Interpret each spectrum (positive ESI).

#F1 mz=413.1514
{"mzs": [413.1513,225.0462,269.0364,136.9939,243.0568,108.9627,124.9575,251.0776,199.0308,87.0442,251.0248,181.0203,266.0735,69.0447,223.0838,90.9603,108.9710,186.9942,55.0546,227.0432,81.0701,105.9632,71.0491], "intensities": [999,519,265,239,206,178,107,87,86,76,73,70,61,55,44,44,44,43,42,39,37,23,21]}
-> Low-mass fragments fit 87.0442 C4H7O2+, 81.0701 C6H9+, 69.0447 C3H5N2+, 55.0546 C4H7+. Retention 149 s.

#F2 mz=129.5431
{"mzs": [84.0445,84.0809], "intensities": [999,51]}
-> Not annotated. Retention 149 s.

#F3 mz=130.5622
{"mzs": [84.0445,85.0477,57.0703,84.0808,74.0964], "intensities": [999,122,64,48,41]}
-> No annotation. Retention 150 s.

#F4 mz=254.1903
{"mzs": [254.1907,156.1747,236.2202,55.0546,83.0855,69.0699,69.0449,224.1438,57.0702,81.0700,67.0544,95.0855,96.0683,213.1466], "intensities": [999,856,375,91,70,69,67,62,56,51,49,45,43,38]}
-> Low-mass fragments fit 95.0855 C7H11+, 83.0855 C6H11+, 81.0700 C6H9+, 69.0699 C5H9+, 67.0544 C5H7+, 57.0702 C4H9+, 55.0546 C4H7+. Retention 160 s.

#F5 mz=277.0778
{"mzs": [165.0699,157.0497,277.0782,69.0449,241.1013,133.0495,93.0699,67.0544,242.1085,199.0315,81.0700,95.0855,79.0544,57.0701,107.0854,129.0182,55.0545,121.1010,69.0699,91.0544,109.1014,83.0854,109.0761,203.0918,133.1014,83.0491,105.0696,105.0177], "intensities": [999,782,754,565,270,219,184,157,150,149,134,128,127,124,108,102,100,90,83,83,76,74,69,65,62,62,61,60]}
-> Best ion formula, uncertain: C19H14Cl+. Retention 161 s.

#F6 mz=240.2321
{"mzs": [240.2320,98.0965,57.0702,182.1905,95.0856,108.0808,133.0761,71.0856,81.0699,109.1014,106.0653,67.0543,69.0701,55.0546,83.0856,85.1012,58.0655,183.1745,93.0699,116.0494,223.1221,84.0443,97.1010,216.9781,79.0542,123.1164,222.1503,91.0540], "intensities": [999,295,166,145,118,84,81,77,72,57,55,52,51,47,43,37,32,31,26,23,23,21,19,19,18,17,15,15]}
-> Best ion formula, uncertain: C15H30NO+. Estimated probability 0.83. Retention 164 s.
Assigned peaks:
55.0546 C4H7+
57.0702 C4H9+
58.0655 C3H8N+
67.0543 C5H7+
69.0701 C5H9+
71.0856 C5H11+
79.0542 C6H7+
81.0699 C6H9+
83.0856 C6H11+
84.0443 C4H6NO+
85.1012 C6H13+
91.0540 C7H7+
93.0699 C7H9+
95.0856 C7H11+
97.1010 C7H13+
98.0965 C6H12N+
108.0808 C7H10N+
109.1014 C8H13+
123.1164 C9H15+
182.1905 C12H24N+ loss of C3H6O
183.1745 C12H23O+ loss of C3H7N
240.2320 C15H30NO+ (precursor)

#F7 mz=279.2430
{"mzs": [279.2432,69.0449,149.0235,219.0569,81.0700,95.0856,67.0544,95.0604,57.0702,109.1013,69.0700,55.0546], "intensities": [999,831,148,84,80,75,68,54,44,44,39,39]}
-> Best ion formula, uncertain: C17H31N2O+. Estimated probability 0.57. Retention 165 s.
Assigned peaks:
55.0546 C4H7+
57.0702 C4H9+
67.0544 C5H7+
69.0449 C3H5N2+
69.0700 C5H9+
81.0700 C6H9+
95.0604 C5H7N2+
95.0856 C7H11+
109.1013 C8H13+
279.2432 C17H31N2O+ (precursor)

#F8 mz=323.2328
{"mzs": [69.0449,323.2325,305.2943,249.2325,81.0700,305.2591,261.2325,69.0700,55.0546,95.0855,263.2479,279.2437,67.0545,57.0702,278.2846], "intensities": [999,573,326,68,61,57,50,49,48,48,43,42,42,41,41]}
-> Best ion formula, uncertain: C18H31N2O3+. Estimated probability 0.57. Retention 167 s.
Assigned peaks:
55.0546 C4H7+
57.0702 C4H9+
67.0545 C5H7+
69.0449 C3H5N2+
69.0700 C5H9+
81.0700 C6H9+
95.0855 C7H11+
249.2325 C16H29N2+ loss of C2H2O3
261.2325 C17H29N2+ loss of CH2O3
279.2437 C17H31N2O+ loss of CO2
323.2325 C18H31N2O3+ (precursor)

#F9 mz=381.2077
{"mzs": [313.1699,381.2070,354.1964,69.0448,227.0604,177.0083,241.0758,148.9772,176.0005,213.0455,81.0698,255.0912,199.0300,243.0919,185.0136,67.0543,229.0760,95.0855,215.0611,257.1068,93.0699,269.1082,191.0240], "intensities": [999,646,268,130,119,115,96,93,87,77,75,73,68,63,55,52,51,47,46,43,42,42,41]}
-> Mass differences fit HCN to 354.1964. Low-mass fragments fit 81.0698 C6H9+, 69.0448 C3H5N2+, 67.0543 C5H7+. Formula candidates: C25H25N4+ 0.37. Retention 168 s.

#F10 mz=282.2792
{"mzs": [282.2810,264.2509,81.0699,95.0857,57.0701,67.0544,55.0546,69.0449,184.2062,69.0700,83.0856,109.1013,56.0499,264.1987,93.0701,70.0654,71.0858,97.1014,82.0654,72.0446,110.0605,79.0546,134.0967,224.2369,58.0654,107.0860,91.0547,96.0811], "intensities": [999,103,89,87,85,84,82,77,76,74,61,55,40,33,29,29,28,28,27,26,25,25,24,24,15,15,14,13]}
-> Low-mass fragments fit 109.1013 C8H13+, 97.1014 C7H13+, 96.0811 C6H10N+, 95.0857 C7H11+, 83.0856 C6H11+, 82.0654 C5H8N+, 81.0699 C6H9+, 79.0546 C6H7+, 72.0446 C3H6NO+, 71.0858 C5H11+, 70.0654 C4H8N+, 69.0700 C5H9+, 69.0449 C3H5N2+, 67.0544 C5H7+, 58.0654 C3H8N+, 57.0701 C4H9+, 56.0499 C3H6N+, 55.0546 C4H7+. Retention 169 s.

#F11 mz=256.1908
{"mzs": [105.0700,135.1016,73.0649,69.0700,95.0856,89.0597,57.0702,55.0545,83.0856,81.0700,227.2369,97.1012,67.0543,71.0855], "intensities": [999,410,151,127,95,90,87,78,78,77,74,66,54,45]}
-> Ion C14H26NO3+, likely [M+NH4]+ of C14H22O3; structure open. Likely class: Benzene and substituted derivatives. Estimated probability 0.85. Retention 170 s.
Assigned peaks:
55.0545 C4H7+
57.0702 C4H9+
67.0543 C5H7+
69.0700 C5H9+
71.0855 C5H11+
73.0649 C4H9O+
81.0700 C6H9+
83.0856 C6H11+
95.0856 C7H11+
97.1012 C7H13+
105.0700 C8H9+
135.1016 C6H15O3+
Structure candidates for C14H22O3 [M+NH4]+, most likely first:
15% CCOCCOCCOC(C)c1ccccc1 (in silico)
85% something else

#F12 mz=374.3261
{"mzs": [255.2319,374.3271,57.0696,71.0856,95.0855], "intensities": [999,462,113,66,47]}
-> Tentatively bis(2-hydroxyethyl)-methyl-(2-tetradecanoyloxyethyl)azanium, CCCCCCCCCCCCCC(=O)OCC[N+](C)(CCO)CCO or a related isomer (C21H44NO4, [M]+). Estimated probability 0.57. Retention 170 s.
Assigned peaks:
57.0696 C4H9+
71.0856 C5H11+
95.0855 C7H11+
255.2319 C16H31O2+
374.3271 C21H44NO4+ (precursor)
Structure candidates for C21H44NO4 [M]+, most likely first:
57% bis(2-hydroxyethyl)-methyl-(2-tetradecanoyloxyethyl)azanium, CCCCCCCCCCCCCC(=O)OCC[N+](C)(CCO)CCO
43% something else

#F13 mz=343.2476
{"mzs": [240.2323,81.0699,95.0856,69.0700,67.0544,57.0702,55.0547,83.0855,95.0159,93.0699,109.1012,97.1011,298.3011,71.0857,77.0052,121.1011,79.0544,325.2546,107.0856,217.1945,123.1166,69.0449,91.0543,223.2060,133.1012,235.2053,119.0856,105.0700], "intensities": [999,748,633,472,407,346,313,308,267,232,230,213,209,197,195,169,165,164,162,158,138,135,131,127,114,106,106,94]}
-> Ion C19H35O5+, likely [M+H]+ of C19H34O5; structure open. Estimated probability 0.76. Retention 173 s.
Assigned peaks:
55.0547 C4H7+
57.0702 C4H9+
67.0544 C5H7+
69.0700 C5H9+
71.0857 C5H11+
79.0544 C6H7+
81.0699 C6H9+
83.0855 C6H11+
91.0543 C7H7+
93.0699 C7H9+
95.0856 C7H11+
97.1011 C7H13+
105.0700 C8H9+
107.0856 C8H11+
109.1012 C8H13+
119.0856 C9H11+
121.1011 C9H13+
123.1166 C9H15+
133.1012 C10H13+
217.1945 C16H25+
223.2060 C15H27O+
235.2053 C16H27O+

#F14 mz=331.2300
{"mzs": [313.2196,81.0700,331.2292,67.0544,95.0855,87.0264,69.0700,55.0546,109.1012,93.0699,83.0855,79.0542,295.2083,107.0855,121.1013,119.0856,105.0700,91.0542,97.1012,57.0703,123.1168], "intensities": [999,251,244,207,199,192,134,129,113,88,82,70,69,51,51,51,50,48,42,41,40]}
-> Ion C18H35O3S+, likely [M+H]+ of C18H34O3S; structure open. Estimated probability 0.79. Retention 174 s.
Assigned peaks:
55.0546 C4H7+
57.0703 C4H9+
67.0544 C5H7+
69.0700 C5H9+
79.0542 C6H7+
81.0700 C6H9+
83.0855 C6H11+
87.0264 C4H7S+
91.0542 C7H7+
93.0699 C7H9+
95.0855 C7H11+
97.1012 C7H13+
105.0700 C8H9+
107.0855 C8H11+
109.1012 C8H13+
119.0856 C9H11+
121.1013 C9H13+
123.1168 C9H15+
295.2083 C18H31OS+ loss of 2 H2O
313.2196 C18H33O2S+ loss of H2O
331.2292 C18H35O3S+ (precursor)
Structure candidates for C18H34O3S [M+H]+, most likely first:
7% O=C(O)CCCCCCCC1CCC(CCCCCCO)S1 (in silico)
4% 8-[3-[(2R)-2-hydroxyoctyl]thiiran-2-yl]octanoic acid, CCCCCCC(O)CC1SC1CCCCCCCC(=O)O
89% something else

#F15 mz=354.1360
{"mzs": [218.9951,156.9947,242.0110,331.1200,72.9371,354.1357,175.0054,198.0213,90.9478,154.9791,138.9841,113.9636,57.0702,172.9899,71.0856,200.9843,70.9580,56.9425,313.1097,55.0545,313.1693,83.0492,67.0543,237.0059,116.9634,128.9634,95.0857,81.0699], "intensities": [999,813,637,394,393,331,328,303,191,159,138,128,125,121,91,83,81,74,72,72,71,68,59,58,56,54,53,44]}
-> Probably not a sample metabolite as such: iron adduct ion, FeC16H28NO4+. Estimated probability 0.53. Retention 177 s.

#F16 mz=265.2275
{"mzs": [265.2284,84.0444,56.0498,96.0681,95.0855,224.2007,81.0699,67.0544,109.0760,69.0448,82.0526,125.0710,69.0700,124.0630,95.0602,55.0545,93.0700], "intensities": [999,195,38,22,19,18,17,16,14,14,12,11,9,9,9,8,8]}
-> Best ion formula, uncertain: C16H29N2O+. Estimated probability 0.57. Retention 177 s.
Assigned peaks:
55.0545 C4H7+
56.0498 C3H6N+
67.0544 C5H7+
69.0448 C3H5N2+
69.0700 C5H9+
81.0699 C6H9+
84.0444 C4H6NO+
93.0700 C7H9+
95.0602 C5H7N2+
95.0855 C7H11+
109.0760 C6H9N2+
125.0710 C6H9N2O+
224.2007 C14H26NO+ loss of C2H3N
265.2284 C16H29N2O+ (precursor)

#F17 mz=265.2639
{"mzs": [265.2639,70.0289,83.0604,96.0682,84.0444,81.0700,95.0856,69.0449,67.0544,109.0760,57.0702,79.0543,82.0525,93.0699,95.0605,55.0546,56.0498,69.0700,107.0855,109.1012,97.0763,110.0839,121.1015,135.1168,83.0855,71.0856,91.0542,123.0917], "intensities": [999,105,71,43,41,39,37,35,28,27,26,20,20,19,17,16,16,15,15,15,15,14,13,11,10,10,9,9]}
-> Low-mass fragments fit 135.1168 C10H15+, 123.0917 C7H11N2+, 121.1015 C9H13+, 109.1012 C8H13+, 109.0760 C6H9N2+, 107.0855 C8H11+, 97.0763 C5H9N2+, 95.0856 C7H11+, 95.0605 C5H7N2+, 93.0699 C7H9+, 83.0855 C6H11+, 83.0604 C4H7N2+, 81.0700 C6H9+, 79.0543 C6H7+, 71.0856 C5H11+, 69.0700 C5H9+, 69.0449 C3H5N2+, 67.0544 C5H7+, 57.0702 C4H9+, 56.0498 C3H6N+, 55.0546 C4H7+. Retention 180 s.

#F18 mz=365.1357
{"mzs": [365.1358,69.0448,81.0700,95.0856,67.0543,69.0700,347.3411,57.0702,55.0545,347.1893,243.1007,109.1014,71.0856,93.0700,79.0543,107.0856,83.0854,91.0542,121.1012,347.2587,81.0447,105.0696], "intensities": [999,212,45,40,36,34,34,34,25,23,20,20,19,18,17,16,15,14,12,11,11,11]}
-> Low-mass fragments fit 121.1012 C9H13+, 109.1014 C8H13+, 107.0856 C8H11+, 105.0696 C8H9+, 95.0856 C7H11+, 93.0700 C7H9+, 91.0542 C7H7+, 83.0854 C6H11+, 81.0700 C6H9+, 81.0447 C4H5N2+, 79.0543 C6H7+, 71.0856 C5H11+, 69.0700 C5H9+, 69.0448 C3H5N2+, 67.0543 C5H7+, 57.0702 C4H9+, 55.0545 C4H7+. Formula candidates: C18H17N6O3+ 0.26. Retention 183 s.

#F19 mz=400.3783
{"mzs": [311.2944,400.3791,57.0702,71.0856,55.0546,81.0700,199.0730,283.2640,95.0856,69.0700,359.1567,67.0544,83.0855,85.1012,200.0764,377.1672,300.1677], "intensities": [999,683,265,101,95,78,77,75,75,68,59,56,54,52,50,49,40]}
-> Ion C24H50NO3+, likely [M]+ of C24H50NO3; structure open. Estimated probability 0.76. Retention 183 s.
Assigned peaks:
55.0546 C4H7+
57.0702 C4H9+
67.0544 C5H7+
69.0700 C5H9+
71.0856 C5H11+
81.0700 C6H9+
83.0855 C6H11+
85.1012 C6H13+
95.0856 C7H11+
283.2640 C18H35O2+
311.2944 C20H39O2+ loss of C4H11NO
400.3791 C24H50NO3+ (precursor)
Structure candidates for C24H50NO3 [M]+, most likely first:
49% 2-hydroxyethyl-dimethyl-(2-octadecanoyloxyethyl)azanium, CCCCCCCCCCCCCCCCCC(=O)OCC[N+](C)(C)CCO
51% something else

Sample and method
Mass spectrometer: Q Exactive
Study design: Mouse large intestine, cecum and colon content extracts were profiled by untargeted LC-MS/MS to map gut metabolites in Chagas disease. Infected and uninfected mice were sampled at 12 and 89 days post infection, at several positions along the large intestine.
Run type: blank
Method: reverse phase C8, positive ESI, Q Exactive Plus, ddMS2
Project: Mice GIMap Large-Intestine Positive
MassIVE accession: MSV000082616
